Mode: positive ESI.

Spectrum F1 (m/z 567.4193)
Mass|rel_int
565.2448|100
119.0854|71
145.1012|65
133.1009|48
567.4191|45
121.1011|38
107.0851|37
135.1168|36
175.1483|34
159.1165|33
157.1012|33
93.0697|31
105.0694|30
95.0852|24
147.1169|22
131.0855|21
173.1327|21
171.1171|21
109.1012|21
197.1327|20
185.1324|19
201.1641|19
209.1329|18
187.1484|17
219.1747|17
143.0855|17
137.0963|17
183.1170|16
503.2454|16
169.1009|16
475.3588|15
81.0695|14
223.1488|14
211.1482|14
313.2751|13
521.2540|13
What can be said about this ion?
Main product ions: 145.1012 C11H13+, 119.0854 C9H11+. Likely formula C40H54O2 ([M+H]+, ion C40H55O2+). Likely class: Prenol lipids. Estimated probability 0.82. Retention time: 17.3 min.

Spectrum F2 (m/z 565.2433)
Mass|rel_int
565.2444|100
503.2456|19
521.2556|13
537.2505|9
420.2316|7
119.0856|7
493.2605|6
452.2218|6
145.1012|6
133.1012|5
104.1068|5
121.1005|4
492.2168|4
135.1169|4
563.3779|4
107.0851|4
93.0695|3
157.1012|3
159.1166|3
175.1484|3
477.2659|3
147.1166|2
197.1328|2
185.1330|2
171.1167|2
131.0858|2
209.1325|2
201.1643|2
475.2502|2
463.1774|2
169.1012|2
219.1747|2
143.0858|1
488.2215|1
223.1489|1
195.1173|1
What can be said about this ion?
Small ions: 145.1012 C11H13+, 133.1012 C10H13+, 119.0856 C9H11+. Retention time: 17.4 min.

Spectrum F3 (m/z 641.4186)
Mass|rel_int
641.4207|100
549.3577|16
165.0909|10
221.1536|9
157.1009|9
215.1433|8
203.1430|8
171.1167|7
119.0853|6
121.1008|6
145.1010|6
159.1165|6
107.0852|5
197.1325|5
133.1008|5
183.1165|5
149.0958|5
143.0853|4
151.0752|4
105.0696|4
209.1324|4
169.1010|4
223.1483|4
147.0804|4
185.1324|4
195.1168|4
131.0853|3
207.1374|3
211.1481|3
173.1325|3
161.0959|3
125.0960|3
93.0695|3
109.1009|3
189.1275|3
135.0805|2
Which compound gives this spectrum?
Assigned ions: 549.3577 C35H49O5+, 165.0909 C10H13O2+. Ion formula C42H57O5+; adduct and structure open. Likely class: Prenol lipids. Estimated probability 0.95. Retention time: 17.4 min.
Candidates for C42H58O6 [M+H-H2O]+, with the chance of each: 0.23 Fucoxanthin, CC(=O)OC1CC(C)(C)C(=C=CC(C)=CC=CC(C)=CC=CC=C(C)C=CC=C(C)C(=O)CC23OC2(C)CC(O)CC3(C)C)C(C)(O)C1; 0.77 not listed

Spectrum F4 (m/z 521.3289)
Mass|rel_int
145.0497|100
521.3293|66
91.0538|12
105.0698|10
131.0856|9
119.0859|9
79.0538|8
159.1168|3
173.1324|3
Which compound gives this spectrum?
Small ions: 131.0856 C10H11+, 105.0698 C8H9+, 91.0538 C7H7+. Retention time: 17.5 min.

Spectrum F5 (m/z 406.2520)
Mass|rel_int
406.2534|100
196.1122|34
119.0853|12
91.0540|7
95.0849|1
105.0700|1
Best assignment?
Likely diAMS, CC(C)(c1ccccc1)c1ccc(Nc2ccc(C(C)(C)c3ccccc3)cc2)cc1 (C30H31N, [M+H]+). Estimated probability 0.83. Retention time: 17.5 min.
Candidates for C30H31N [M+H]+, with the chance of each: 0.83 diAMS, CC(C)(c1ccccc1)c1ccc(Nc2ccc(C(C)(C)c3ccccc3)cc2)cc1; 0.17 not listed

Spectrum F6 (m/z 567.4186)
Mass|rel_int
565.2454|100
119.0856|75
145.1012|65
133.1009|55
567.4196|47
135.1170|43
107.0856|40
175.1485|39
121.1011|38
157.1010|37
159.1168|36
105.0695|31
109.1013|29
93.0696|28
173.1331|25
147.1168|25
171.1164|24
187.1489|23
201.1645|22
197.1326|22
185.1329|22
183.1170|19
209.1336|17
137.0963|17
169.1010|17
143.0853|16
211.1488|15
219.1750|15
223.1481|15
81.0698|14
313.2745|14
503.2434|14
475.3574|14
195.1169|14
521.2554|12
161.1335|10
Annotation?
Likely formula C40H54O2 ([M+H]+, ion C40H55O2+). Likely class: Prenol lipids. Estimated probability 0.81. Retention time: 17.5 min.

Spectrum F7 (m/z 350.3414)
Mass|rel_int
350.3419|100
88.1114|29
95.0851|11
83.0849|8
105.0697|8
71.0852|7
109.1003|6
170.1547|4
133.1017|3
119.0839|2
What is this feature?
Fragment formulas: 95.0851 C7H11+, 88.1114 C5H14N+, 83.0849 C6H11+. [M+H]+ of C23H43NO; probably amylamine-C18:2, CCCCCC=CCC=CCCCCCCCC(=O)NCCCCC or a near isomer. Likely class: Fatty Acyls. Estimated probability 0.82. Retention time: 17.5 min.
Candidates for C23H43NO [M+H]+, with the chance of each: 0.34 amylamine-C18:2, CCCCCC=CCC=CCCCCCCCC(=O)NCCCCC; 0.66 not listed

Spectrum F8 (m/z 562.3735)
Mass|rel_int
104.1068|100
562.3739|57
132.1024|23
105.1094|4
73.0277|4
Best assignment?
Tentatively LDGCC 22:6, CCC=CCC=CCC=CCC=CCC=CCC=CCCC(=O)OCC(O)COC(OCC[N+](C)(C)C)C(=O)[O-] or a related isomer (C32H51NO7, [M+H]+). Estimated probability 0.66. Retention time: 17.2 min.
Candidates for C32H51NO7 [M+H]+, with the chance of each: 0.66 LDGCC 22:6, CCC=CCC=CCC=CCC=CCC=CCC=CCCC(=O)OCC(O)COC(OCC[N+](C)(C)C)C(=O)[O-]; 0.03 CCC=CCC=CCC=CCC=CCC=CCC=CCCC(=O)OC(CO)COC(OCC[N+](C)(C)C)C(=O)[O-] (in silico); 0.31 not listed

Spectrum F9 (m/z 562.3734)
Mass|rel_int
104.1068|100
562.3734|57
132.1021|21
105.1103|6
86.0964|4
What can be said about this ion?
Tentatively LDGCC 22:6, CCC=CCC=CCC=CCC=CCC=CCC=CCCC(=O)OCC(O)COC(OCC[N+](C)(C)C)C(=O)[O-] or a related isomer (C32H51NO7, [M+H]+). Likely class: Glycerolipids. Estimated probability 0.66. Retention time: 17.2 min.
Candidates for C32H51NO7 [M+H]+, with the chance of each: 0.66 LDGCC 22:6, CCC=CCC=CCC=CCC=CCC=CCC=CCCC(=O)OCC(O)COC(OCC[N+](C)(C)C)C(=O)[O-]; 0.03 CCC=CCC=CCC=CCC=CCC=CCC=CCCC(=O)OC(CO)COC(OCC[N+](C)(C)C)C(=O)[O-] (in silico); 0.31 not listed

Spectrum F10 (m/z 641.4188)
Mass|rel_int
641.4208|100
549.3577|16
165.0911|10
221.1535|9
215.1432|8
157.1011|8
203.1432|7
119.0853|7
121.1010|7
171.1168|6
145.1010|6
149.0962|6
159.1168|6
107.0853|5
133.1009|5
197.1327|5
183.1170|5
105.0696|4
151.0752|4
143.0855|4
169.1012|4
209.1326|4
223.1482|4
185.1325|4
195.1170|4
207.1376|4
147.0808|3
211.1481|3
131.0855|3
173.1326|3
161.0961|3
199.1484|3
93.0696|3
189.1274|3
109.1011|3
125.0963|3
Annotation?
Fragments: 549.3577 C35H49O5+, 221.1535 C14H21O2+, 215.1432 C15H19O+, 203.1432 C14H19O+, 165.0911 C10H13O2+, 157.1011 C12H13+. Ion formula C42H57O5+; adduct and structure open. Estimated probability 0.95. Retention time: 17.4 min.
Candidates for C42H58O6 [M+H-H2O]+, with the chance of each: 0.23 Fucoxanthin, CC(=O)OC1CC(C)(C)C(=C=CC(C)=CC=CC(C)=CC=CC=C(C)C=CC=C(C)C(=O)CC23OC2(C)CC(O)CC3(C)C)C(C)(O)C1; 0.77 not listed

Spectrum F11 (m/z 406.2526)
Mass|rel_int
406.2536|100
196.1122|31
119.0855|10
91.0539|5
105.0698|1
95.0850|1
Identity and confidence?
Peaks explained: 196.1122 C14H14N+, 119.0855 C9H11+. Likely diAMS, CC(C)(c1ccccc1)c1ccc(Nc2ccc(C(C)(C)c3ccccc3)cc2)cc1 (C30H31N, [M+H]+). Likely class: Benzene and substituted derivatives. Estimated probability 0.83. Retention time: 17.5 min.
Candidates for C30H31N [M+H]+, with the chance of each: 0.83 diAMS, CC(C)(c1ccccc1)c1ccc(Nc2ccc(C(C)(C)c3ccccc3)cc2)cc1; 0.17 not listed

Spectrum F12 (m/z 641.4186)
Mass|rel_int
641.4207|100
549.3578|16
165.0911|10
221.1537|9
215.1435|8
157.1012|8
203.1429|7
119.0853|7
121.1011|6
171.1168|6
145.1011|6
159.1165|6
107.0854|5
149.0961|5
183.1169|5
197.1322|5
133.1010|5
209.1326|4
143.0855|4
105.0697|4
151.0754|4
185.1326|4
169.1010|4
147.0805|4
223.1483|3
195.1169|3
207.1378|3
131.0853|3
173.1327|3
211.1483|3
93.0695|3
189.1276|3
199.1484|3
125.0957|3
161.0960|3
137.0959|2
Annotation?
Peaks explained: 549.3578 C35H49O5+, 165.0911 C10H13O2+. Ion formula C42H57O5+; adduct and structure open. Likely class: Prenol lipids. Estimated probability 0.95. Retention time: 17.5 min.
Candidates for C42H58O6 [M+H-H2O]+, with the chance of each: 0.23 Fucoxanthin, CC(=O)OC1CC(C)(C)C(=C=CC(C)=CC=CC(C)=CC=CC=C(C)C=CC=C(C)C(=O)CC23OC2(C)CC(O)CC3(C)C)C(C)(O)C1; 0.77 not listed

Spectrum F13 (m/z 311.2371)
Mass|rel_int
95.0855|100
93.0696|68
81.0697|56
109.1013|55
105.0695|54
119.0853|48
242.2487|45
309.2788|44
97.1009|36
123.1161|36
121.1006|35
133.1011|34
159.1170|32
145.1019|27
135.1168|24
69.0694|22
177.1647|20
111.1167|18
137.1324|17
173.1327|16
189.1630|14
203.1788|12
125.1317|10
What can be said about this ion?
Ion formula C22H31O+; adduct and structure open. This scan alone may not settle the call. Estimated probability 0.95. Retention time: 17.5 min.
Candidates, with the chance of each: 0.05 Desogestrel, C#CC1(O)CCC2C3CCC4=CCCCC4C3C(=C)CC21CC as [M+H]+; 0.05 CC(C=CC=C(C)C1=CC2=C(C)CCCC2(C)CCC1)=CC=O as [M+H]+; 0.05 CC(C=CC=C(C)C1=CC2=C(CCC1)CCCC2(C)C)=CC=O as [M+H]+; 0.03 CC12Cc3cocc3CC1CCC1C2CCC2(C)C1CCC2(C)O as [M+H-H2O]+; 0.82 not listed

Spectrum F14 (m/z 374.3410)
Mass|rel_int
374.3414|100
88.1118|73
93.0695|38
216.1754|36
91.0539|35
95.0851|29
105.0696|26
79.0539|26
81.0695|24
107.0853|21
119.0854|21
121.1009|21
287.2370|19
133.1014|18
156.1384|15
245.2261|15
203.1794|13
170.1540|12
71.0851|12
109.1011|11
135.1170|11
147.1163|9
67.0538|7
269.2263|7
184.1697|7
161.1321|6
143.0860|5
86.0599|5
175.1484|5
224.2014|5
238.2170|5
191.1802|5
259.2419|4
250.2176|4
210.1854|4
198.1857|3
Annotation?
Fragments: 95.0851 C7H11+, 93.0695 C7H9+, 91.0539 C7H7+, 88.1118 C5H14N+. Tentatively N-butylhenicosa-5,8,11,14-tetraenamide, CCCCCCC=CCC=CCC=CCC=CCCCC(=O)NCCCC or a related isomer (C25H43NO, [M+H]+). Estimated probability 0.52. Retention time: 17.4 min.
Candidates for C25H43NO [M+H]+, with the chance of each: 0.30 amylamine-C20:4, CCCCCC=CCC=CCC=CCC=CCCCC(=O)NCCCCC; 0.04 N-butylhenicosa-5,8,11,14-tetraenamide, CCCCCCC=CCC=CCC=CCC=CCCCC(=O)NCCCC; 0.03 N-(2-methylbutan-2-yl)icosa-5,8,11,14-tetraenamide, CCCCCC=CCC=CCC=CCC=CCCCC(=O)NC(C)(C)CC; 0.63 not listed

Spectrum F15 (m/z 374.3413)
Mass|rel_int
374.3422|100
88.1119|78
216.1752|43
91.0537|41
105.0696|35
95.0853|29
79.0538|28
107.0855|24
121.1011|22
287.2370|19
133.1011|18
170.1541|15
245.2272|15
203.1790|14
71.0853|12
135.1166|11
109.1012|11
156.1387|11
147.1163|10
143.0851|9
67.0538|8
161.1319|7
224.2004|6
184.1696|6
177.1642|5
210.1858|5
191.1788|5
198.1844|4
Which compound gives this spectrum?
Tentatively N-butylhenicosa-5,8,11,14-tetraenamide, CCCCCCC=CCC=CCC=CCC=CCCCC(=O)NCCCC or a related isomer (C25H43NO, [M+H]+). Estimated probability 0.52. Retention time: 17.4 min.
Candidates for C25H43NO [M+H]+, with the chance of each: 0.30 amylamine-C20:4, CCCCCC=CCC=CCC=CCC=CCCCC(=O)NCCCCC; 0.04 N-butylhenicosa-5,8,11,14-tetraenamide, CCCCCCC=CCC=CCC=CCC=CCCCC(=O)NCCCC; 0.03 N-(2-methylbutan-2-yl)icosa-5,8,11,14-tetraenamide, CCCCCC=CCC=CCC=CCC=CCCCC(=O)NC(C)(C)CC; 0.63 not listed

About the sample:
Source: Dichothrix
Mass spectrometer: impact II
Preparation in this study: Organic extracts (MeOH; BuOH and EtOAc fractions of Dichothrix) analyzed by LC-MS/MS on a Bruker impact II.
Extract: ethyl acetate
Study: Sea Urchin Feeding studies
Repository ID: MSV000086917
